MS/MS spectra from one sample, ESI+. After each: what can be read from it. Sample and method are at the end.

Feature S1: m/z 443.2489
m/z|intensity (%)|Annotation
89.0578|100|
133.0853|95|C6H13O3+
161.0782|21|
177.1116|63|C8H17O4+
205.1084|21|
221.1368|12|C10H21O5+
327.2028|23|C14H31O8+ (C5H8O3 lost)
415.2546|55|C18H39O10+ (CO lost)
429.2743|11|
443.2450|38|C19H39O11+ (precursor)
Call: Likely formula C19H38O11 ([M+H]+, ion C19H39O11+). A better scan would help confirm this. (p = 0.76). Observed at 2.9 min.
Candidates for C19H38O11 [M+H]+, with the chance of each: O=C(O)CCOCCOCCOCCOCCOCCOCCOCCOCCO: 36%; COC(=O)COCCOCCOCCOCCOCCOCCOCCOCCO: 10%; other: 54%

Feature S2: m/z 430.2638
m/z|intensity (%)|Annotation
87.0436|100|C4H7O2+
89.0604|12|C4H9O2+
103.0413|11|
132.9897|8|
133.0829|11|
380.0259|7|
413.2311|28|
414.2402|13|
428.2379|18|
430.2592|37|C18H40NO10+ (precursor)
Call: Ion formula probably C18H40NO10+. This ion alone may not settle the call. (p = 0.67). Observed at 2.9 min.

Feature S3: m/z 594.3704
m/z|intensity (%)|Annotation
87.0433|14|C4H7O2+
89.0590|92|C4H9O2+
90.0633|9|
133.0853|100|C6H13O3+
175.0963|8|C8H15O4+
177.1116|57|C8H17O4+
221.1364|21|C10H21O5+
309.1891|10|C14H29O7+
591.3600|97|
592.3633|41|
Call: Likely formula C25H52O14 ([M+NH4]+, ion C25H56NO14+). Class: Organooxygen compounds. (p = 0.89). Observed at 3.0 min.
Candidates for C25H52O14 [M+NH4]+, with the chance of each: OCCOCCOCCOCCOCCOCCOCCOCCOCCOCCOCCOCCOCO (in silico): 8%; OCCOCCOCCOCCOCCOCCOCCOCCOCCOCCOCCOCC(O)CO (in silico): 5%; other: 87%

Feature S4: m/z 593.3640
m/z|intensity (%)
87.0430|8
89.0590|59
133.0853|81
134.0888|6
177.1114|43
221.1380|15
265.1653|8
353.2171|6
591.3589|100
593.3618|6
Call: By mass alone: 89.0590 C4H9O2+, 87.0430 C4H7O2+. Observed at 3.0 min.

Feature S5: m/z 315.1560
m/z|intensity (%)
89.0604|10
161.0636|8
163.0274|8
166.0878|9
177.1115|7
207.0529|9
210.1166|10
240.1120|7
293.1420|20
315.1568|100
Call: By mass alone: 89.0604 C4H9O2+. Observed at 3.0 min.

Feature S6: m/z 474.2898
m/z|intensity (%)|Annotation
87.0431|100|C4H7O2+
133.0865|35|C6H13O3+
134.0881|13|
177.1138|14|C11H15NO+•
219.1173|10|C17H15+
457.2657|95|C20H41O11+ (NH3 lost)
458.2739|19|
459.2181|8|
467.2378|11|
474.2902|70|C20H44NO11+ (precursor)
Call: Ion formula probably C20H44NO11+. This ion alone may not settle the call. (p = 0.89). Observed at 3.0 min.

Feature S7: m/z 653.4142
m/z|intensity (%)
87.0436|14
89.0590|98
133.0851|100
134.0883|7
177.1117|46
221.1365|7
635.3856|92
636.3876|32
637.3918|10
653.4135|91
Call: By mass alone: 89.0590 C4H9O2+, 87.0436 C4H7O2+. Observed at 3.0 min.

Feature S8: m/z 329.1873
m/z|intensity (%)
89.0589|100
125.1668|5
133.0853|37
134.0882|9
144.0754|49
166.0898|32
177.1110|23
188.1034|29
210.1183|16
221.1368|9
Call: Ion formula probably C19H25N2O3+. A better scan would help confirm this. Much of the strong signal is not assigned to this ion. Observed at 3.0 min.

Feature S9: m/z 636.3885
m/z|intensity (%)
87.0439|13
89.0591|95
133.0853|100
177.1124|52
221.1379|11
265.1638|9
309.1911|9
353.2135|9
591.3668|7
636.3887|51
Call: By mass alone: 89.0591 C4H9O2+, 87.0439 C4H7O2+. Observed at 3.1 min.

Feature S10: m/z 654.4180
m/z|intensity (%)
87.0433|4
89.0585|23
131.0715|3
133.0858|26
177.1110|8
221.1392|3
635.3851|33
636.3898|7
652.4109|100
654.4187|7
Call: Tentatively HO-PEG14-OH, OCCOCCOCCOCCOCCOCCOCCOCCOCCOCCOCCOCCOCCOCCO (C28H58O15, [M+NH4]+). The selected precursor is its M+2 isotope peak. (p = 0.59). Observed at 3.1 min.

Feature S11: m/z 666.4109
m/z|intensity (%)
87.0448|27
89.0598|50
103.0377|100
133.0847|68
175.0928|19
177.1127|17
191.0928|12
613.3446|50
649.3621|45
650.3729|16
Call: By mass alone: 89.0598 C4H9O2+, 87.0448 C4H7O2+. Observed at 3.1 min.

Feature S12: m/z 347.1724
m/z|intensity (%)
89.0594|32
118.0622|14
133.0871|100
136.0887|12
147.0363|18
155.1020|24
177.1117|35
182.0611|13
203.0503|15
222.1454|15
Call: By mass alone: 89.0594 C4H9O2+. Observed at 3.1 min.

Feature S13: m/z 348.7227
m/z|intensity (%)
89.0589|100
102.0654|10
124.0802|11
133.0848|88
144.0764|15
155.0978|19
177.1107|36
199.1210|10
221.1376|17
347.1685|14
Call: By mass alone: 102.0654 C3H8N3O+, 89.0589 C4H9O2+. Observed at 3.1 min.

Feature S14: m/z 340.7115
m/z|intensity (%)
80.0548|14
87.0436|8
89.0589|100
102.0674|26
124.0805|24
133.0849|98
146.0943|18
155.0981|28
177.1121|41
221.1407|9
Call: By mass alone: 89.0589 C4H9O2+, 87.0436 C4H7O2+. Observed at 3.1 min.

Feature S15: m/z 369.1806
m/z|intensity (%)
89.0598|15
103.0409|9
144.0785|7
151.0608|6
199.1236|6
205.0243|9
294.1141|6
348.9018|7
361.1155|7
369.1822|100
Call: Likely formula C21H24N2O4 ([M+H]+, ion C21H25N2O4+). Observed at 3.1 min.

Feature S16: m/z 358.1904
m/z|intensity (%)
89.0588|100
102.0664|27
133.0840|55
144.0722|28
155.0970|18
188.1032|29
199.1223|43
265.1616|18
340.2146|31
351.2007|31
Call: By mass alone: 89.0588 C4H9O2+. Observed at 3.1 min.

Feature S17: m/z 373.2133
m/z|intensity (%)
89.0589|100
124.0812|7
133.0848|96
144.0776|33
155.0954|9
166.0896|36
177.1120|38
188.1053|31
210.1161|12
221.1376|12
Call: Likely magnesium adduct ion: MgC11H33N4O8+. (p = 0.58). Observed at 3.1 min.

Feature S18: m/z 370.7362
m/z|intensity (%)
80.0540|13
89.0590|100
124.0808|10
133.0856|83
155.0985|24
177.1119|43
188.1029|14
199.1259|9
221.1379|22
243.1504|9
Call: By mass alone: 89.0590 C4H9O2+. Observed at 3.2 min.

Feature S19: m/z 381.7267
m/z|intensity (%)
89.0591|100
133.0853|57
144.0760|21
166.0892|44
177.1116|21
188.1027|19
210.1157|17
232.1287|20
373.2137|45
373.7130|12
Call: By mass alone: 144.0760 C5H10N3O2+, 89.0591 C4H9O2+. Observed at 3.2 min.

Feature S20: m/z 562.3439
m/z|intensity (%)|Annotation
87.0437|40|C4H7O2+
89.0599|13|C4H9O2+
131.0697|4|C6H11O3+
133.0861|11|C6H13O3+
221.1368|4|C10H21O5+
545.3195|40|
546.3196|15|
547.3132|4|
559.3016|4|
562.3411|100|C24H52NO13+ (precursor)
Call: Likely formula C24H48O13 ([M+NH4]+, ion C24H52NO13+). A better scan would help confirm this. (p = 0.92). Observed at 3.2 min.
Candidates for C24H48O13 [M+NH4]+, with the chance of each: CC(=O)OCCOCCOCCOCCOCCOCCOCCOCCOCCOCCOCCO (in silico): 11%; O=CCOCCOCCOCCOCCOCCOCCOCCOCCOCCOCCOCCO: 8%; COC(=O)CCOCCOCCOCCOCCOCCOCCOCCOCCOCCOCCO: 5%; other: 76%

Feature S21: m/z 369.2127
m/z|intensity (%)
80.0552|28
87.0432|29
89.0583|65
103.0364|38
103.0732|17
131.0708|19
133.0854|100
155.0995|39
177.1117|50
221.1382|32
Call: Likely magnesium adduct ion: MgC15H36NO5Cl+. (p = 0.52). Observed at 3.2 min.

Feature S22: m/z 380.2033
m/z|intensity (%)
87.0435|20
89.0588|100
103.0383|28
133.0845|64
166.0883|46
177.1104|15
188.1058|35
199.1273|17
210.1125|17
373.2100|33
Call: Likely magnesium adduct ion: MgC17H30N3O5+. (p = 0.62). Observed at 3.2 min.

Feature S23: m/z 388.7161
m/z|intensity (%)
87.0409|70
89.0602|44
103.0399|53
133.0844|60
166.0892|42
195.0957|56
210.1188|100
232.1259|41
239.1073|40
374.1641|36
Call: By mass alone: 89.0602 C4H9O2+. Observed at 3.2 min.

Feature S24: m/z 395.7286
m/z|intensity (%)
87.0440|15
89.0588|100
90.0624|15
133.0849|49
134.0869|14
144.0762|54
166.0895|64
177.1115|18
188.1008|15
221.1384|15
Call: By mass alone: 89.0588 C4H9O2+, 87.0440 C4H7O2+. Observed at 3.2 min.

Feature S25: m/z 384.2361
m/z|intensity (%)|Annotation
87.0432|12|C4H7O2+
89.0589|100|C4H9O2+
102.0667|14|
124.0798|23|
133.0848|96|C6H13O3+
146.0936|14|
155.0986|27|
177.1106|60|C8H17O4+
199.1237|16|
221.1365|17|C10H21O5+ (C10H13NO lost)
Call: Ion formula probably C20H34NO6+. A better scan would help confirm this. (p = 0.83). Observed at 3.2 min.

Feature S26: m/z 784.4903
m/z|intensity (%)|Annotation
87.0448|7|C4H7O2+
89.0592|27|C4H9O2+
133.0851|35|C6H13O3+
175.0985|4|C11H13NO+•
177.1115|15|C8H17O4+
221.1367|6|C10H21O5+
353.2296|4|C20H33O5+
767.4556|16|
768.4644|4|
784.4890|100|C34H74NO18+ (precursor)
Call: [M+NH4]+ of C34H70O18, probably HO-PEG17-OH, OCCOCCOCCOCCOCCOCCOCCOCCOCCOCCOCCOCCOCCOCCOCCOCCOCCO. Class: Organooxygen compounds. (p = 0.78). Observed at 3.2 min.
Candidates for C34H70O18 [M+NH4]+, with the chance of each: HO-PEG17-OH, OCCOCCOCCOCCOCCOCCOCCOCCOCCOCCOCCOCCOCCOCCOCCOCCOCCO: 78%; other: 22%

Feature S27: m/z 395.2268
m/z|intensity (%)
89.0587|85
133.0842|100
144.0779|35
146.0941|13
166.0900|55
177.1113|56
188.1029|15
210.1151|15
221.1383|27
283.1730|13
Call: By mass alone: 89.0587 C4H9O2+. Observed at 3.2 min.

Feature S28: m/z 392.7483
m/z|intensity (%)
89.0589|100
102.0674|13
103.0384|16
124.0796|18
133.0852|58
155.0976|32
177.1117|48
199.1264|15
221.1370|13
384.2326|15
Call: By mass alone: 103.0384 C4H7O3+, 89.0589 C4H9O2+. Observed at 3.2 min.

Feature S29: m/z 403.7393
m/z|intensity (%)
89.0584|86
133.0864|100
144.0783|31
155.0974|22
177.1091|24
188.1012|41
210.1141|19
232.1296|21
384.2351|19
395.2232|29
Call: By mass alone: 133.0864 C6H13O3+. Observed at 3.2 min.

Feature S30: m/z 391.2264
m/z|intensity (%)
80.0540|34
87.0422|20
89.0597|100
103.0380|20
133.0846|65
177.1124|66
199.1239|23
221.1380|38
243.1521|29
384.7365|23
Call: Likely magnesium adduct ion: MgC14H36N2O7Na+. (p = 0.58). Observed at 3.3 min.

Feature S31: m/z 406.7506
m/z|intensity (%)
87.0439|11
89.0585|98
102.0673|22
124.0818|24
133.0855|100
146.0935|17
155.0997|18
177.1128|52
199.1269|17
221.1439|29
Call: By mass alone: 89.0585 C4H9O2+, 87.0439 C4H7O2+. Observed at 3.3 min.

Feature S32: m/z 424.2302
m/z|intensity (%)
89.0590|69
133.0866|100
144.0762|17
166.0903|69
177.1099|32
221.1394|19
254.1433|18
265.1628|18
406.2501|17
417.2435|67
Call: Likely magnesium adduct ion: MgC16H37N4O5Cl+. (p = 0.66). Observed at 3.3 min.

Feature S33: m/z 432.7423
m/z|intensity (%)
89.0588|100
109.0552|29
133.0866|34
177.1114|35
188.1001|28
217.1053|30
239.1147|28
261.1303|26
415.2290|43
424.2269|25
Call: By mass alone: 133.0866 C6H13O3+, 89.0588 C4H9O2+. Observed at 3.3 min.

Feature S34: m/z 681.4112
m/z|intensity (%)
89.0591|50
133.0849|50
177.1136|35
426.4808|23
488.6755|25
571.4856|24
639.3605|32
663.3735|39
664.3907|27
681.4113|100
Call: Neutral losses: C3H6 to 639.3605. By mass alone: 89.0591 C4H9O2+. Observed at 3.3 min.

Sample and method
Sample origin: Homo sapiens
MS platform: maXis
Study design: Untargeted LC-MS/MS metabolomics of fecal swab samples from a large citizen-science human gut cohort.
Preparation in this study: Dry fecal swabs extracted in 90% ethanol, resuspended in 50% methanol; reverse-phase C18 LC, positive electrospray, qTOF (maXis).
Clinical group: healthy
Extract: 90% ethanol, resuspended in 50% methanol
Material: feces
Title: AmericanGut3K dataset
Keywords: Fecal
